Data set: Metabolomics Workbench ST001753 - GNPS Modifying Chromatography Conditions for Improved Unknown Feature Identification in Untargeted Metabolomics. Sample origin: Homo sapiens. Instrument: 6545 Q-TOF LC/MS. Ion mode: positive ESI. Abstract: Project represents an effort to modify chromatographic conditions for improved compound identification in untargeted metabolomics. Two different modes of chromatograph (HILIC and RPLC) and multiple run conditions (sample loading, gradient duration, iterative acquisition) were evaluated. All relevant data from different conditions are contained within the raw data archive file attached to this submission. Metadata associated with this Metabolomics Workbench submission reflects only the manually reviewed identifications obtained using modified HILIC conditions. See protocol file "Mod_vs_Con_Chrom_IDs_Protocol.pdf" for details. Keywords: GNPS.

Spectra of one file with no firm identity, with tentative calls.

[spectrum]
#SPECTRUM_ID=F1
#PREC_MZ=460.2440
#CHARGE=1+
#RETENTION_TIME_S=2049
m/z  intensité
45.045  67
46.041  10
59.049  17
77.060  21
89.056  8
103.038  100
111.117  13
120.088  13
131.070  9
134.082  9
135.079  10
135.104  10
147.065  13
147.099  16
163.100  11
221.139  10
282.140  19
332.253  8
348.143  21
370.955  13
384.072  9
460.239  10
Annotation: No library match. Formula candidates: C24H34N3O6+ (79% of fragment height). Low-mass fragments fit 134.082 C5H12NO3+, 111.117 C8H15+, 77.060 C3H9O2+, 59.049 C3H7O+.

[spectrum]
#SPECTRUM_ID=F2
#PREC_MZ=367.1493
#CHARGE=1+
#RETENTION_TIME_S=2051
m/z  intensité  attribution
110.058  21
130.064  17  C9H8N+
131.032  23
132.080  30  C9H10N+
146.057  29
154.064  18
170.057  23  C8H10O4+•
172.059  36  C7H10NO4+ (loss of C10H13NO3)
188.070  50  C11H10NO2+ (loss of C6H13NO5)
210.092  46  C14H12NO+ (loss of C3H11NO6)
218.071  19  C16H10O+•
229.094  100  C10H15NO5+•
258.107  56
271.103  24
276.125  95
283.112  22
289.116  17  C12H19NO7+•
303.131  64  C13H21NO7+•
313.116  26  C17H17N2O4+ (loss of 3 H2O)
332.114  57  C17H18NO6+ (loss of H2O + NH3)
333.115  58
349.133  22
Annotation: Tentatively 1-beta-D-Glucopyranosyl-L-tryptophan, NC(Cc1cn(C2OC(CO)C(O)C(O)C2O)c2ccccc12)C(=O)O or a related isomer (C17H22N2O7, [M+H]+). Confidence 0.58.
Structure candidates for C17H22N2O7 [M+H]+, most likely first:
  0.43 1-beta-D-Glucopyranosyl-L-tryptophan, NC(Cc1cn(C2OC(CO)C(O)C(O)C2O)c2ccccc12)C(=O)O
  0.57 other

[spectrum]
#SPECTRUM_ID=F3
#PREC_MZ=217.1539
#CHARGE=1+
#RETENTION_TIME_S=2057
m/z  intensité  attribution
46.065  8  C2H8N+ (loss of C8H13NO3)
60.044  17  C2H6NO+ (loss of C8H15NO2)
67.053  11
84.081  100  C5H10N+ (loss of C5H11NO3)
85.065  24  C5H9O+ (loss of C5H12N2O2)
90.975  17
114.127  43  C7H16N+ (loss of C3H5NO3)
126.089  34
129.135  16
130.087  31  C6H12NO2+ (loss of C4H9NO)
140.105  12
144.082  14
163.953  3
175.144  65  C8H19N2O2+ (loss of C2H2O)
217.152  48
Annotation: [M+H]+ of C10H20N2O3; best candidate, uncertain: N2-acetyl,N6,N6-dimethyllysine, CC(=O)NC(CCCCN(C)C)C(=O)O. Likely class: Carboxylic acids and derivatives. Confidence 0.68.
Structure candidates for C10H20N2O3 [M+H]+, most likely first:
  0.68 N2-acetyl,N6,N6-dimethyllysine, CC(=O)NC(CCCCN(C)C)C(=O)O
  0.32 other
